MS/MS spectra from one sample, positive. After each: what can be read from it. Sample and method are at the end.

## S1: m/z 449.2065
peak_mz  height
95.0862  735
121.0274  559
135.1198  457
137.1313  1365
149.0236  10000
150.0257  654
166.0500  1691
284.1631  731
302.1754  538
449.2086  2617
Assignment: Best ion formula, uncertain: C26H29N2O5+. Estimated probability 0.82. Elutes at 350 s.
Fragment ions: 449.2086 C26H29N2O5+ precursor | 302.1754 C18H24NO3+ (loss of C8H5NO2) | 284.1631 C18H22NO2+ (loss of C8H7NO3) | 166.0500 C8H8NO3+ | 149.0236 C8H5O3+ | 137.1313 C10H17+ | 121.0274 C7H5O2+ | 95.0862 C7H11+

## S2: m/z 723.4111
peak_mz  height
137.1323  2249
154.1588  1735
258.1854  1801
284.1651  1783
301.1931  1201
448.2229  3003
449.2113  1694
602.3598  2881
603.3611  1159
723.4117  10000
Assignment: Ion C43H55N4O6+, likely [M+H]+ of C43H54N4O6; structure open. Estimated probability 0.75. Elutes at 360 s.
Fragment ions: 723.4117 C43H55N4O6+ precursor | 449.2113 C31H29O3+ | 448.2229 C26H30N3O4+ | 284.1651 C18H22NO2+ | 258.1854 C17H24NO+ | 154.1588 C10H20N+ | 137.1323 C10H17+

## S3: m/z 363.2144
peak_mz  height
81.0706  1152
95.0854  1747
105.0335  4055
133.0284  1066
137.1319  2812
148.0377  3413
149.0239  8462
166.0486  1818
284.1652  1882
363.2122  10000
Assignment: By mass alone: 137.1319 C10H17+, 95.0854 C7H11+. Elutes at 360 s.

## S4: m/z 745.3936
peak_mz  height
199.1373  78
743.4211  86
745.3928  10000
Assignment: Best ion formula, uncertain: C43H54N4NaO6+. Another ion of the same compound would help confirm this. Elutes at 361 s.

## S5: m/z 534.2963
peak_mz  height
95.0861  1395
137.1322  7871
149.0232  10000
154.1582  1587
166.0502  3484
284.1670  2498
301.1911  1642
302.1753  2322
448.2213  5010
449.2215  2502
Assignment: By mass alone: 137.1322 C10H17+. Ranked ion formulas (unconfirmed): C31H40N3O5+ (score 0.23, explains 72%). Elutes at 371 s.

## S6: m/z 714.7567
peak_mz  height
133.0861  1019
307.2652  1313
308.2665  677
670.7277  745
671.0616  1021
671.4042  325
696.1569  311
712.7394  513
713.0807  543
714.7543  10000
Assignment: By mass alone: 133.0861 C6H13O3+. Elutes at 383 s.

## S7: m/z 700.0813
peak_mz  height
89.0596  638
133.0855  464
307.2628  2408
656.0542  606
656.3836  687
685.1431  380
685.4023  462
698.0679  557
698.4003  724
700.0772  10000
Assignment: By mass alone: 133.0855 C6H13O3+, 89.0596 C4H9O2+. Elutes at 383 s.

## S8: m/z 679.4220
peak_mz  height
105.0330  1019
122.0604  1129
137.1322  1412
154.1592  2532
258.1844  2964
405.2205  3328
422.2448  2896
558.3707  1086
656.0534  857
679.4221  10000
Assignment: Ion C42H55N4O4+, likely [M+H]+ of C42H54N4O4; structure open. Estimated probability 0.76. Elutes at 386 s.
Fragment ions: 679.4221 C42H55N4O4+ precursor | 405.2205 C30H29O+ | 258.1844 C17H24NO+ | 154.1592 C10H20N+ | 137.1322 C10H17+ | 122.0604 C7H8NO+ | 105.0330 C7H5O+

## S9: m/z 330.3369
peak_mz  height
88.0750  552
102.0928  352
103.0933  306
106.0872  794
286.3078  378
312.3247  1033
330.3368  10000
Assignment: Ion formula C20H44NO2+; adduct and structure open. A better scan would help confirm this. Elutes at 388 s.

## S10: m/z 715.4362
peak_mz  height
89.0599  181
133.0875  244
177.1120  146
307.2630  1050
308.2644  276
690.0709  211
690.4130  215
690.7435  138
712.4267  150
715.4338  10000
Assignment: By mass alone: 89.0599 C4H9O2+. Elutes at 389 s.

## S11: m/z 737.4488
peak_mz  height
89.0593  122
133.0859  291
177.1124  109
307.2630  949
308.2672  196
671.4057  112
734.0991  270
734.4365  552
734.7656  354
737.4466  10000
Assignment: By mass alone: 133.0859 C6H13O3+, 89.0593 C4H9O2+. Elutes at 390 s.

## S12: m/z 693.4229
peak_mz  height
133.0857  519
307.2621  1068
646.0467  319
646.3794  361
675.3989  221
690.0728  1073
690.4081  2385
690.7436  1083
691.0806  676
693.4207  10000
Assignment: By mass alone: 133.0857 C6H13O3+. Elutes at 390 s.

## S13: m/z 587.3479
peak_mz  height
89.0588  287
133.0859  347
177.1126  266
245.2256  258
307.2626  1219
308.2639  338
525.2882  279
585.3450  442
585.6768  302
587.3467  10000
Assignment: By mass alone: 133.0859 C6H13O3+. Elutes at 390 s.

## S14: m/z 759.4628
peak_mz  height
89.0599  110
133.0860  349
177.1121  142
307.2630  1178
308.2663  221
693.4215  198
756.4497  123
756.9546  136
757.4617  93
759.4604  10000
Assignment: By mass alone: 133.0860 C6H13O3+, 89.0599 C4H9O2+. Elutes at 392 s.

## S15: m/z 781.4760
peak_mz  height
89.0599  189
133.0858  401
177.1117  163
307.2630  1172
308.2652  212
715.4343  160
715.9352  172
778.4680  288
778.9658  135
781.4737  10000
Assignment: Best ion formula, uncertain: C42H69O13+. A better scan would help confirm this. Estimated probability 0.66. Elutes at 392 s.
Fragment ions: 307.2630 C20H35O2+ | 177.1117 C8H17O4+ | 133.0858 C6H13O3+ | 89.0599 C4H9O2+
Ranked candidates for C42H68O13 [M+H]+: Saikosaponin A, CC1OC(OC2CCC3(C)C(CCC4(C)C3C=CC35OCC6(CCC(C)(C)CC63)C(O)CC45C)C2(C)CO)C(O)C(OC2OC(CO)C(O)C(O)C2O)C1O 30% | other 70%

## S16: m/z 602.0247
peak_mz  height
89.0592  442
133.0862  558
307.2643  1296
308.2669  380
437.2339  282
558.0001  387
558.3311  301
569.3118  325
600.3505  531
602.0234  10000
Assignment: By mass alone: 133.0862 C6H13O3+, 89.0592 C4H9O2+. Elutes at 392 s.

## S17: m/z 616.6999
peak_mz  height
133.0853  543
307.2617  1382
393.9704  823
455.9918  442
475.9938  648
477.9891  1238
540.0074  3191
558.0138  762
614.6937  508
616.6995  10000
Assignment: By mass alone: 133.0853 C6H13O3+. Elutes at 394 s.

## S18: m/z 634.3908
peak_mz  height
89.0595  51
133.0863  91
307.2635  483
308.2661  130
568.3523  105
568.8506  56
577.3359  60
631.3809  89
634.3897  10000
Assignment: By mass alone: 133.0863 C6H13O3+, 89.0595 C4H9O2+. Elutes at 403 s.

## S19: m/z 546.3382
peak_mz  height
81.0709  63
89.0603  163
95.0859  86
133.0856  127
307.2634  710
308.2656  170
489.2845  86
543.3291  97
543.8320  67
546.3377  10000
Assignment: By mass alone: 133.0856 C6H13O3+, 95.0859 C7H11+. Elutes at 404 s.

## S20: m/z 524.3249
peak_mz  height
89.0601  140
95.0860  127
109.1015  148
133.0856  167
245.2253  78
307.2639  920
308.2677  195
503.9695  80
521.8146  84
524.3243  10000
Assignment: By mass alone: 133.0856 C6H13O3+, 109.1015 C8H13+, 95.0860 C7H11+, 89.0601 C4H9O2+. Elutes at 404 s.

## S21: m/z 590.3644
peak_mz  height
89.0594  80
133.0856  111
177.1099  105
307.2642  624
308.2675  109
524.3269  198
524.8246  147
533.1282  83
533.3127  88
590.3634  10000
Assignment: By mass alone: 133.0856 C6H13O3+, 89.0594 C4H9O2+. Elutes at 405 s.

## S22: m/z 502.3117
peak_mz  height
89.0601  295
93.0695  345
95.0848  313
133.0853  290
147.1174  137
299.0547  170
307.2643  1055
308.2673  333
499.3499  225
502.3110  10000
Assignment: By mass alone: 95.0848 C7H11+, 93.0695 C7H9+, 89.0601 C4H9O2+. Elutes at 406 s.

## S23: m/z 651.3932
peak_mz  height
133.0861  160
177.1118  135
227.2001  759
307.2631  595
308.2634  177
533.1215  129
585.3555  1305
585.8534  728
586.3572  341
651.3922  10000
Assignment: By mass alone: 133.0861 C6H13O3+. Elutes at 411 s.

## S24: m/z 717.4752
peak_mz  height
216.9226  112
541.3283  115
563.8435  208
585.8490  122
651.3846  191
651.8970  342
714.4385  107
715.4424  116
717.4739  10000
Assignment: Best ion formula, uncertain: C44H66N2O4P+. A better scan would help confirm this. Elutes at 411 s.

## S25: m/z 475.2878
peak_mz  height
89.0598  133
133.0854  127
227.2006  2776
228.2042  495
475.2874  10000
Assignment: Ranked ion formulas (unconfirmed): C28H43O4S+ (score 0.47, explains 64%). Elutes at 413 s.

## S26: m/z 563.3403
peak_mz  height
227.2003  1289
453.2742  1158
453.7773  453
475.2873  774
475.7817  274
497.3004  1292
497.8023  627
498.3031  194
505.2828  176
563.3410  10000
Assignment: Not annotated. Elutes at 413 s.

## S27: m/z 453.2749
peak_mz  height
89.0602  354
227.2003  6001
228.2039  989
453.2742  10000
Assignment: Tentatively Repaglinide, CCOc1cc(CC(=O)NC(CC(C)C)c2ccccc2N2CCCCC2)ccc1C(=O)O (C27H36N2O4, [M+H]+). A better scan would help confirm this. Estimated probability 0.56. Elutes at 414 s.
Fragment ions: 453.2742 C27H37N2O4+ precursor | 227.2003 C14H27O2+
Ranked candidates for C27H36N2O4 [M+H]+: Repaglinide, CCOc1cc(CC(=O)NC(CC(C)C)c2ccccc2N2CCCCC2)ccc1C(=O)O 56% | other 44%

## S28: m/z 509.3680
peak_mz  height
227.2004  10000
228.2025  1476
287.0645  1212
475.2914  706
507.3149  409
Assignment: Best ion formula, uncertain: C26H53O9+. A better scan would help confirm this. Estimated probability 0.72. Elutes at 420 s.
Fragment ions: 227.2004 C14H27O2+
Ranked candidates for C26H52O9 [M+H]+: CCCCCCCCCCCC(=O)OCCOCCOCCOCCOCCOCCOCCO 29% | other 71%

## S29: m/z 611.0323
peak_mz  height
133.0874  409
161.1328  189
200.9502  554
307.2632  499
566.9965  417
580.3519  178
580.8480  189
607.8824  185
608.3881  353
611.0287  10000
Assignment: Likely inorganic or metal-containing ion. A better scan would help confirm this. Estimated probability 0.78. Elutes at 447 s.

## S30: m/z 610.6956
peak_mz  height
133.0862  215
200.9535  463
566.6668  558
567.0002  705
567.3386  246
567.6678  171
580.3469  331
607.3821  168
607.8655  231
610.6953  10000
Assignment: By mass alone: 133.0862 C6H13O3+. Elutes at 448 s.

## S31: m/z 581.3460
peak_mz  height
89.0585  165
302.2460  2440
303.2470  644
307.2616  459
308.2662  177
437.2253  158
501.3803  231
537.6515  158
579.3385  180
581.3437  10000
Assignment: Best ion formula, uncertain: C33H50NaO7+. A better scan would help confirm this. Elutes at 448 s.

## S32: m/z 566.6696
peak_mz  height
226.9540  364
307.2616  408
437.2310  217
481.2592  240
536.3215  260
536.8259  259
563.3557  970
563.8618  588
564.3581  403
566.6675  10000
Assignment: Likely inorganic or metal-containing ion. A better scan would help confirm this. Estimated probability 0.78. Elutes at 449 s.

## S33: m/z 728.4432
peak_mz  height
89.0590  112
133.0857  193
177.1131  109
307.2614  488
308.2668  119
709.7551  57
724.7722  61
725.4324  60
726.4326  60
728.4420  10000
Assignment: By mass alone: 133.0857 C6H13O3+, 89.0590 C4H9O2+. Elutes at 451 s.

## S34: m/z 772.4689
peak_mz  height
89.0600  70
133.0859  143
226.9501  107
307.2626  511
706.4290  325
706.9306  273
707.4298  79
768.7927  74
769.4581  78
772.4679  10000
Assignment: By mass alone: 133.0859 C6H13O3+, 89.0600 C4H9O2+. Elutes at 451 s.

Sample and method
Source given for the study: Marine Sediment
Acquired on: impact
Run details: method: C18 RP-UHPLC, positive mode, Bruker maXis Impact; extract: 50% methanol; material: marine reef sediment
Project: SEED Sediment Samples Dec 2018
